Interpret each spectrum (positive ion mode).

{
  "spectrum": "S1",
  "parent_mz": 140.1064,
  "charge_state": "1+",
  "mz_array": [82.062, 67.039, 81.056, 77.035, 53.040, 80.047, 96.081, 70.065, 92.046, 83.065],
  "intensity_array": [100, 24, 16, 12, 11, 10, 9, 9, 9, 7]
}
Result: C8H14NO+; most likely C8H13NO as [M+H]+. No structure assigned. Some main peaks are unassigned, so the spectrum may be mixed. tR 0.8 min.

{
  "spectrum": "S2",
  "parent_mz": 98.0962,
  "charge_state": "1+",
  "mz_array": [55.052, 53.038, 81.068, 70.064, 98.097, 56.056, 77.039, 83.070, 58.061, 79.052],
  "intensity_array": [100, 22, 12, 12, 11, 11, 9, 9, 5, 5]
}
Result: The ion is C6H12N+. This scan alone may not settle the call. Some main peaks are unassigned, so the spectrum may be mixed. tR 0.8 min.

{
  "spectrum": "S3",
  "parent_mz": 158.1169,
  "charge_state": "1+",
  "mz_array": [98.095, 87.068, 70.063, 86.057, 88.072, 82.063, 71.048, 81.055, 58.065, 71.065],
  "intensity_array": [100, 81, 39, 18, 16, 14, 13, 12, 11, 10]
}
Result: C8H16NO2+; most likely C8H15NO2 as [M+H]+. No structure assigned. tR 0.8 min.
Annotated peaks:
- 58.065: C3H8N+
- 70.063: C4H8N+
- 71.048: C4H7O+
- 82.063: C5H8N+
- 98.095: C6H12N+

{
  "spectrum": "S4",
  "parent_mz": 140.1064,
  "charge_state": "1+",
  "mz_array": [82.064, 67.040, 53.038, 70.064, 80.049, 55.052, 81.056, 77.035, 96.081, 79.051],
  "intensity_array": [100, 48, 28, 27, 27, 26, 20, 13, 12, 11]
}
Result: C8H14NO+; most likely C8H13NO as [M+H]+. No structure assigned. tR 0.8 min.
Possible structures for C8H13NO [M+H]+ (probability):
- Tropinone, CN1C2CCC1CC(=O)C2, p=0.18
- 2-isopropyl-4,5-dimethyloxazole, Cc1nc(C(C)C)oc1C, p=0.08
- 1-(1-methyl-2,3-dihydropyrrol-3-yl)propan-2-one, CC(=O)CC1C=CN(C)C1, p=0.03
- not listed, p=0.71
Annotated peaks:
- 53.038: C4H5+
- 70.064: C4H8N+
- 80.049: C5H6N+
- 82.064: C5H8N+
- 96.081: C6H10N+

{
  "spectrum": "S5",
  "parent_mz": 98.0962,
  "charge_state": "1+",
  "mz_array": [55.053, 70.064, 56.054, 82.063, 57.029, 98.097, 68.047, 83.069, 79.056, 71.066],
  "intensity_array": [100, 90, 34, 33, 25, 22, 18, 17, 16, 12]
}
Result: C6H12N+; most likely C6H11N as [M+H]+. No structure assigned. This scan alone may not settle the call. tR 0.8 min.
Annotated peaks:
- 55.053: C4H7+
- 70.064: C4H8N+
- 98.097: C6H12N+ precursor

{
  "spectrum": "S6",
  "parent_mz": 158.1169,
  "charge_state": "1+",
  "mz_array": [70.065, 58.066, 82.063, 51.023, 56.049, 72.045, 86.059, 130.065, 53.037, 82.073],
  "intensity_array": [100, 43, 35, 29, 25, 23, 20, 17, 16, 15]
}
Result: C8H16NO2+; most likely C8H15NO2 as [M+H]+. No structure assigned. tR 0.8 min.
Annotated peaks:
- 51.023: C4H3+
- 56.049: C3H6N+
- 58.066: C3H8N+
- 70.065: C4H8N+
- 72.045: C3H6NO+
- 86.059: C4H8NO+

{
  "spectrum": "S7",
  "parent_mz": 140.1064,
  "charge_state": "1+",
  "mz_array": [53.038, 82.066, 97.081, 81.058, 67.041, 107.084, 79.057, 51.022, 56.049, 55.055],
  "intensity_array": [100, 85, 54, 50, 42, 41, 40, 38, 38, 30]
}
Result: C8H14NO+; most likely C8H13NO as [M+H]+. No structure assigned. tR 0.9 min.
Possible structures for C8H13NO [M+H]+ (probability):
- 9-Azabicyclo[3.3.1]nonan-3-one, O=C1CC2CCCC(C1)N2, p=0.19
- CN1C2C=CC1C(O)CC2 (in silico), p=0.05
- 3-methoxy-N-methylcyclohex-2-en-1-imine, CN=C1C=C(OC)CCC1, p=0.04
- not listed, p=0.72
Annotated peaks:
- 51.022: C4H3+
- 53.038: C4H5+
- 55.055: C4H7+
- 56.049: C3H6N+
- 82.066: C5H8N+

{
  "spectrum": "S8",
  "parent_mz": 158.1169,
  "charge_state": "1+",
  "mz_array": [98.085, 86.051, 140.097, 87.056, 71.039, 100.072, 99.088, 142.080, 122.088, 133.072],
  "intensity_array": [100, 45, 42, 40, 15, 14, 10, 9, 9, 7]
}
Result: Ion formula probably C8H16NO2+. This scan alone may not settle the call. Some main peaks are unassigned, so the spectrum may be mixed. tR 0.9 min.

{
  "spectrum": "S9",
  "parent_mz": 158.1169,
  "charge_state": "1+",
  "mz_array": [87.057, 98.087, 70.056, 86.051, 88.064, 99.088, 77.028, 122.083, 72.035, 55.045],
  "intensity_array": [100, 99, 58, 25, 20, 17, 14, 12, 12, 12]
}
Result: Ion formula probably C8H16NO2+. Some main peaks are unassigned, so the spectrum may be mixed. tR 0.9 min.

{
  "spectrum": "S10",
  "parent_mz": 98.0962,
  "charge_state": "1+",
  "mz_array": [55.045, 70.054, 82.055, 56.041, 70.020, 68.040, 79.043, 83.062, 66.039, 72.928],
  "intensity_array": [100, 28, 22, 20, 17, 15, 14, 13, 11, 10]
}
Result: Ion formula probably C6H12N+. This scan alone may not settle the call. Some main peaks are unassigned, so the spectrum may be mixed. tR 0.9 min.

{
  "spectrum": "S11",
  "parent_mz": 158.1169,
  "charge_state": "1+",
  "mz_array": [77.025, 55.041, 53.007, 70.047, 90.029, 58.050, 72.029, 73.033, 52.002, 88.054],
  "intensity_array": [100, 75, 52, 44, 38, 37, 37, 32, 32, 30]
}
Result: Ion formula probably C8H16NO2+. Some main peaks are unassigned, so the spectrum may be mixed. tR 0.9 min.

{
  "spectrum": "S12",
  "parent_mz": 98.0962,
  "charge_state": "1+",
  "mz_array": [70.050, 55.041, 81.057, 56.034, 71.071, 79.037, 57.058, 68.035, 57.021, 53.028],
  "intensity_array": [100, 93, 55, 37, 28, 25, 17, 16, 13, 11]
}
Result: C6H12N+; most likely C6H11N as [M+H]+. No structure assigned. tR 0.9 min.

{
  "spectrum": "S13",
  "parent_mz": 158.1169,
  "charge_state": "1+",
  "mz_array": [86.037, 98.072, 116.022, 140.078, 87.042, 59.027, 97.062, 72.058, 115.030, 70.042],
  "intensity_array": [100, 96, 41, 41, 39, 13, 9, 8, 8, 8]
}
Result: Ion formula probably C8H16NO2+. This scan alone may not settle the call. tR 0.9 min.

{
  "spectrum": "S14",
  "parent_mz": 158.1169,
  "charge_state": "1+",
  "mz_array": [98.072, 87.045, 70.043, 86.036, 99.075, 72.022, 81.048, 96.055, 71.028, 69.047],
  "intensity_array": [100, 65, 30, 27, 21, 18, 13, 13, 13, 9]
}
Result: Ion formula probably C8H16NO2+. tR 0.9 min.
Annotated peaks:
- 87.045: C4H7O2+

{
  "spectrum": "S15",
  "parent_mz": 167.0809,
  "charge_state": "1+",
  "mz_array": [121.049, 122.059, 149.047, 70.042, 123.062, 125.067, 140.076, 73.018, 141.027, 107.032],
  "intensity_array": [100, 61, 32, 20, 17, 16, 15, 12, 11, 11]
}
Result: Ion formula probably C8H11N2O2+. tR 1.0 min.

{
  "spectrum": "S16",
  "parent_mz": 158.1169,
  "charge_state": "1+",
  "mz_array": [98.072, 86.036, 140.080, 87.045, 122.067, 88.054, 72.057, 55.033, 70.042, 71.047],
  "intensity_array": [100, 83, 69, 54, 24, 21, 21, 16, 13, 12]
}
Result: Ion formula probably C8H16NO2+. This scan alone may not settle the call. tR 1.0 min.
Annotated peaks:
- 87.045: C4H7O2+

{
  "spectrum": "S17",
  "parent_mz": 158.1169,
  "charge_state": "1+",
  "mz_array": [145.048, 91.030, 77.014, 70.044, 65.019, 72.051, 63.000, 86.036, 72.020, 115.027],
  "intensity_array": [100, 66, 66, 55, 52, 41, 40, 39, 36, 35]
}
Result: Ion formula probably C8H16NO2+. Some main peaks are unassigned, so the spectrum may be mixed. tR 1.0 min.

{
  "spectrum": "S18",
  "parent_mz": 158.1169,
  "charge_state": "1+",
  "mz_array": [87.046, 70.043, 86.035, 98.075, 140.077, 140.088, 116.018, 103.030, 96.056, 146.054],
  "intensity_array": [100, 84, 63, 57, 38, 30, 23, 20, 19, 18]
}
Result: Ion formula probably C8H16NO2+. Some main peaks are unassigned, so the spectrum may be mixed. tR 1.0 min.

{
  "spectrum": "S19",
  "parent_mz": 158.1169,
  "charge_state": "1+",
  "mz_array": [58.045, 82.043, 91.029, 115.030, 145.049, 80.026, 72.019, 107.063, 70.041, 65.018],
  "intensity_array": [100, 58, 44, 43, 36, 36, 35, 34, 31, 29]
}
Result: Ion formula probably C8H16NO2+. Some main peaks are unassigned, so the spectrum may be mixed. tR 1.0 min.

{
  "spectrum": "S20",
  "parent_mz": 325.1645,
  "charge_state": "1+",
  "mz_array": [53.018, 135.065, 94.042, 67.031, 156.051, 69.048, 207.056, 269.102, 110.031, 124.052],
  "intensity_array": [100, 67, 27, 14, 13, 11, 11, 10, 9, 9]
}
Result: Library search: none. Formula: undetermined. Precursor loses C4H8 to 269.102. tR 1.0 min.

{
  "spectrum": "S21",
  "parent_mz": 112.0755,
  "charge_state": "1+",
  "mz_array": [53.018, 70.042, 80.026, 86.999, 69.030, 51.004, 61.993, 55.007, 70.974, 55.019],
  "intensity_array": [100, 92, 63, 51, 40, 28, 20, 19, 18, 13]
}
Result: C6H10NO+; most likely C6H9NO as [M+H]+. No structure assigned. Some main peaks are unassigned, so the spectrum may be mixed. tR 1.0 min.

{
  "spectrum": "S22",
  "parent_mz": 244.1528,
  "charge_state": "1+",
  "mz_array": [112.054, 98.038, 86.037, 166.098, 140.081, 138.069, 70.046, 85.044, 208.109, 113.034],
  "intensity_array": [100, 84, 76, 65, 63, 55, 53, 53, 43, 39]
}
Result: Ion formula probably C12H22NO4+. This scan alone may not settle the call. Some main peaks are unassigned, so the spectrum may be mixed. tR 1.1 min.

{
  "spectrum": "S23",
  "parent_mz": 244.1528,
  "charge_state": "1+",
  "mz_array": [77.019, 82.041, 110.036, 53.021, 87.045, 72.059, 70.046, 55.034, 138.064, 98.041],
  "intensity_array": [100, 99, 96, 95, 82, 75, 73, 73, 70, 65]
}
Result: Ion formula probably C12H22NO4+. This scan alone may not settle the call. Some main peaks are unassigned, so the spectrum may be mixed. tR 1.1 min.

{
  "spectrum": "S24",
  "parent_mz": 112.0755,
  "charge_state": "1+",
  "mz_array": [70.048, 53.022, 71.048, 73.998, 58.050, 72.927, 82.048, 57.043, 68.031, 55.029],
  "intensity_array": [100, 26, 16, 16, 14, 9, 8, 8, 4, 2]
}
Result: Ion formula probably C6H10NO+. Some main peaks are unassigned, so the spectrum may be mixed. tR 1.1 min.

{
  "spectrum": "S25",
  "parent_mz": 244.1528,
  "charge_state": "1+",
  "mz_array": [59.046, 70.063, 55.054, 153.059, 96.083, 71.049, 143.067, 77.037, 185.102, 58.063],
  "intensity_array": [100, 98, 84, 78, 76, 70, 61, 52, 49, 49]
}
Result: Ion formula probably C12H22NO4+. Some main peaks are unassigned, so the spectrum may be mixed. tR 1.1 min.

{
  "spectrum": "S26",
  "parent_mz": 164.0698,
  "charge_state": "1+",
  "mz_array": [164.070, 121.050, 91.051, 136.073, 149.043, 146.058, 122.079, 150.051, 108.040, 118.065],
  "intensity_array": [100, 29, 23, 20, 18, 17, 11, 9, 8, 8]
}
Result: The ion is C9H10NO2+. tR 1.1 min.

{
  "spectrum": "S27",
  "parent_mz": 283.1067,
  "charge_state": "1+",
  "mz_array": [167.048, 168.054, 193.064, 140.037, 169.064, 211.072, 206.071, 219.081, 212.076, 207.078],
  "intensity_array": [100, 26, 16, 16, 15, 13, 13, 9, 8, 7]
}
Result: C16H15N2O3+; most likely C16H14N2O3 as [M+H]+. No structure assigned. Class: Harmala alkaloids. This scan alone may not settle the call. tR 1.1 min.
Annotated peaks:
- 167.048: C12H7O+
- 169.064: C12H9O+
- 193.064: C14H9O+
- 207.078: C10H11N2O3+

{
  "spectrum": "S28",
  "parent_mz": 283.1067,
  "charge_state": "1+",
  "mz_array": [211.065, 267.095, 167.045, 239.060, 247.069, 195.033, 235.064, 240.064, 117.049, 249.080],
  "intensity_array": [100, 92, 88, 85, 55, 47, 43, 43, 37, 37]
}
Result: The ion is C16H15N2O3+. This scan alone may not settle the call. Some main peaks are unassigned, so the spectrum may be mixed. tR 1.2 min.

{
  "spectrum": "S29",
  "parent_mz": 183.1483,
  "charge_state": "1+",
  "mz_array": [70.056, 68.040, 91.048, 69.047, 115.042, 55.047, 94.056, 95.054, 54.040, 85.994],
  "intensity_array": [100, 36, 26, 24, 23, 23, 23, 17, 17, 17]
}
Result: The ion is C10H19N2O+. This scan alone may not settle the call. Some main peaks are unassigned, so the spectrum may be mixed. tR 1.2 min.

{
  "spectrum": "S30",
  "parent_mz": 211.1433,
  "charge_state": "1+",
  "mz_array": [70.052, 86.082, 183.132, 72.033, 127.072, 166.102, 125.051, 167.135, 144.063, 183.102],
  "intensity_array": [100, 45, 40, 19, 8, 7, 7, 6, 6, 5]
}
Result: C11H19N2O2+; most likely C11H18N2O2 as [M+H]+. No structure assigned. This scan alone may not settle the call. tR 1.2 min.

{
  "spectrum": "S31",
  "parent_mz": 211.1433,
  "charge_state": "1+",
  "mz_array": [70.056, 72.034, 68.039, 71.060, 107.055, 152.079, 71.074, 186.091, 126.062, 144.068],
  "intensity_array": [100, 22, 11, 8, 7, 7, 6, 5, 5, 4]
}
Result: Ion formula probably C11H19N2O2+. This scan alone may not settle the call. Some main peaks are unassigned, so the spectrum may be mixed. tR 1.2 min.

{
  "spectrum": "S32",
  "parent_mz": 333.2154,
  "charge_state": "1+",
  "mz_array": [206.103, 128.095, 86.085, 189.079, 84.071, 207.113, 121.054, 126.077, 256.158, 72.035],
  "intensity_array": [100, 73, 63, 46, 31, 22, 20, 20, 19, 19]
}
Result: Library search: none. Tentative formulas, best first: C19H29N2O3+ (score 0.75, explains 63%). If right, neutral C19H28N2O3, [M+H]+. tR 1.2 min.

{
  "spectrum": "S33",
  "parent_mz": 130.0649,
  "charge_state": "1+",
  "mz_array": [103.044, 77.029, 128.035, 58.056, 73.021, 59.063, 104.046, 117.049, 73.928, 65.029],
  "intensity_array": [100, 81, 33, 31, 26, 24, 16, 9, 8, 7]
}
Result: The ion is C9H8N+. This scan alone may not settle the call. Some main peaks are unassigned, so the spectrum may be mixed. tR 1.2 min.

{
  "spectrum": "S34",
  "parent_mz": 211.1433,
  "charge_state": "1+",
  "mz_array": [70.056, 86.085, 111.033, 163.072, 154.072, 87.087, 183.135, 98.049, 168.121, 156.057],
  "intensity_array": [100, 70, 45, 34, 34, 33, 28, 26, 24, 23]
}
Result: Ion formula probably C11H19N2O2+. tR 1.3 min.

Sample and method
Source: Antarctic bacteria
MS platform: Agilent QTOF
Medium: YES
Treatment: sodium nitroprusside (SNP)
Title: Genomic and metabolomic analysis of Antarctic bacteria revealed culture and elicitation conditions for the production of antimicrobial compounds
Tags: Metabolome, Antarctic, Bacteria
